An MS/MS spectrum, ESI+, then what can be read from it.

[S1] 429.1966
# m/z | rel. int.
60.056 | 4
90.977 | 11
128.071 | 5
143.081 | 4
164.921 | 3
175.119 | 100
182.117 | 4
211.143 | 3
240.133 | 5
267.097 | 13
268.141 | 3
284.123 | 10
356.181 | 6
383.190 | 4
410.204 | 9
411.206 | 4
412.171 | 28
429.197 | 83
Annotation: Neutral losses: NH3 to 412.171. Formula candidates: C18H29N4O8+ 0.69. Top candidate: [M+H]+ of C18H28N4O8. If C18H29N4O8+: main product ions: 412.171 C18H26N3O8+, 356.181 C16H26N3O6+, 267.097 C12H15N2O5+, 240.133 C11H18N3O3+, 182.117 C10H16NO2+, 175.119 C6H15N4O2+, 128.071 C6H10NO2+. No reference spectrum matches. RT 34 s.

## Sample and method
Sample origin: Panthera leo
MS platform: Q Exactive
Material: feces
Method: LC-MS/MS, Q Exactive, DDA
Extract: 50% methanol
Title: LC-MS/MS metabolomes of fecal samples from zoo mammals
Keywords: Feces
Accession: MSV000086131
